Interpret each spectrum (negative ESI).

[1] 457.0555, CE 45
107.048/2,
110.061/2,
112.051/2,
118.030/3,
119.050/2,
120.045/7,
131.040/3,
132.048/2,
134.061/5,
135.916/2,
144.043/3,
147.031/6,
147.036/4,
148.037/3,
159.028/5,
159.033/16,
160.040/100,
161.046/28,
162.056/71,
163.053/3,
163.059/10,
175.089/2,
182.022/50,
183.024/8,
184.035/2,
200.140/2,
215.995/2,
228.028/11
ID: Candidate ion formulas, none certain: C12H19N4O11P2-, score 0.24. Retention 4.1 min.

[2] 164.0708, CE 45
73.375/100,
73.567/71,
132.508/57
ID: Ion formula probably C9H10NO2-. This ion alone may not settle the call. Some main peaks are unassigned, so the spectrum may be mixed. Retention 2.9 min.

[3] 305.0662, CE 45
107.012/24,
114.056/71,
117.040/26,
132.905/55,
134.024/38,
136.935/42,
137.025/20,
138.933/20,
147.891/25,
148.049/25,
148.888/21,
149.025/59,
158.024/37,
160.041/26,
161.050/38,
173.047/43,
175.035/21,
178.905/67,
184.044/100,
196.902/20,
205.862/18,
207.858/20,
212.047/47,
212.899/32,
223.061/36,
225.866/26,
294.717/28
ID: Ion formula probably C15H13O7-. Some main peaks are unassigned, so the spectrum may be mixed. Retention 3.5 min.

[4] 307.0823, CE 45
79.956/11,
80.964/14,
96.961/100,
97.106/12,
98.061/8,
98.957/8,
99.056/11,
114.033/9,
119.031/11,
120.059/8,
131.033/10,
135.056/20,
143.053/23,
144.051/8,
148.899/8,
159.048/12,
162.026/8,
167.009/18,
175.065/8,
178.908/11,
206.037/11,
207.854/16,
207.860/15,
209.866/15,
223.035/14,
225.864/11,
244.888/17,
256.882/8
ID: Ion formula probably C15H15O7-. The call may need more than this one scan. Some main peaks are unassigned, so the spectrum may be mixed. Retention 4.0 min.

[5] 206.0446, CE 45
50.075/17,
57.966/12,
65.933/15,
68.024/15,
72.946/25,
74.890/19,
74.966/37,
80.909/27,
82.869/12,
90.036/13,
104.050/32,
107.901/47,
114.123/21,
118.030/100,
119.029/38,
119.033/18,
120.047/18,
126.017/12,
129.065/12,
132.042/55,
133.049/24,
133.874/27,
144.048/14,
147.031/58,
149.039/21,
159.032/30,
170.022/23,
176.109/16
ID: Ion formula probably C10H8NO4-. The call may need more than this one scan. Some main peaks are unassigned, so the spectrum may be mixed. Retention 4.3 min.

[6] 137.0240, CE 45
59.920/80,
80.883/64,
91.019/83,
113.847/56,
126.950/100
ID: Neutral losses: CH2O2 to 91.019. Ion formula probably C7H5O3-. Some main peaks are unassigned, so the spectrum may be mixed. Retention 3.8 min.

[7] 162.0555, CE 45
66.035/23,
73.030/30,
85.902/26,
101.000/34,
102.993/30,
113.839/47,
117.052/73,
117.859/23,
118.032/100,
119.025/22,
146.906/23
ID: Ion formula probably C9H8NO2-. This scan alone may not settle the call. Some main peaks are unassigned, so the spectrum may be mixed. Retention 4.0 min.

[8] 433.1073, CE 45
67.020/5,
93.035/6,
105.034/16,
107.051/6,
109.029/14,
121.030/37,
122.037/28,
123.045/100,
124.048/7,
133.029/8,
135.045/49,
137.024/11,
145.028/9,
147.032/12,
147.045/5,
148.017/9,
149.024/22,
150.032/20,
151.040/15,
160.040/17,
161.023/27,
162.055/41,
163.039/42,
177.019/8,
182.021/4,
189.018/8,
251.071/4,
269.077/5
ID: Candidate ion formulas, none certain: C16H21N2O12-, score 0.27. Retention 4.1 min.

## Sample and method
Acquired on: Waters SYNAPT G2-S
